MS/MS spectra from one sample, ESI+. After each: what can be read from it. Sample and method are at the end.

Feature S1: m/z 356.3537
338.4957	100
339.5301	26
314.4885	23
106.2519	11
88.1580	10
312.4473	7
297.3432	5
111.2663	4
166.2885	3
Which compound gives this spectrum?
The ion is C22H46NO2+. Some main peaks are unassigned, so the spectrum may be mixed. Retention time: 1479 s.

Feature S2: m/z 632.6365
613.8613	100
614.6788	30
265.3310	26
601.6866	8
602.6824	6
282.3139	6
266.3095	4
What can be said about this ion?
Reads as inorganic or metal-containing ion. Estimated probability 0.80. Retention time: 1478 s.

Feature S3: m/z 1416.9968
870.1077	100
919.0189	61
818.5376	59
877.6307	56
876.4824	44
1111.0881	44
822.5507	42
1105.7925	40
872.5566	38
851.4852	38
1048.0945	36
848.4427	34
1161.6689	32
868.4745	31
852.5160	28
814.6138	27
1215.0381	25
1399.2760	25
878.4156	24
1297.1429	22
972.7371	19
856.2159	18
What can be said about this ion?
Ion formula probably C77H144NO17P2+. Retention time: 1483 s.

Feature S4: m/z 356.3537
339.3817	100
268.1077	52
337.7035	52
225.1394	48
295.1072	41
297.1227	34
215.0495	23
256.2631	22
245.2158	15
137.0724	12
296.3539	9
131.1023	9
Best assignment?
The ion is C22H46NO2+. Some main peaks are unassigned, so the spectrum may be mixed. Retention time: 1487 s.

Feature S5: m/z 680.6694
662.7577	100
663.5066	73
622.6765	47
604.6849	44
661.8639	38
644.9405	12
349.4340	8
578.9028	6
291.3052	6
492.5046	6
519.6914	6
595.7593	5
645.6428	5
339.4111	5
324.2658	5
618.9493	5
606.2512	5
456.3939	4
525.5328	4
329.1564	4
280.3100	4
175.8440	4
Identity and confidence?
Reads as inorganic or metal-containing ion. Estimated probability 0.65. Retention time: 1481 s.

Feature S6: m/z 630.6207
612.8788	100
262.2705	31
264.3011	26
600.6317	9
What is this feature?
The ion is C42H80NO2+. A better scan would help confirm this. Some main peaks are unassigned, so the spectrum may be mixed. Retention time: 1484 s.

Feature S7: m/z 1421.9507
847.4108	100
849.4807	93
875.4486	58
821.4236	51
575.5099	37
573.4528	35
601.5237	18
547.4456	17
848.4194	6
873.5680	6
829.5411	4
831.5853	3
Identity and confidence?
Ion formula probably C77H140NaO17P2+. Another ion of the same compound would help confirm this. Some main peaks are unassigned, so the spectrum may be mixed. Retention time: 1485 s.

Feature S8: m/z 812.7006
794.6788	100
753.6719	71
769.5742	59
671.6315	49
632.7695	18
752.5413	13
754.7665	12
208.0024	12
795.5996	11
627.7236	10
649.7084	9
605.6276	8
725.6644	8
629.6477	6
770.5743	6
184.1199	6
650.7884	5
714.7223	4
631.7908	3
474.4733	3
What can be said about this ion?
Ion formula probably C48H94NO8+. A better scan would help confirm this. Retention time: 1485 s.

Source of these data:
Species: Homo sapiens
Acquired on: LTQ Orbitrap Velos
Sample: treatment: viral protein NSP6 plasmid; time: 48 h; strain: HEK293T; material: cells
Title: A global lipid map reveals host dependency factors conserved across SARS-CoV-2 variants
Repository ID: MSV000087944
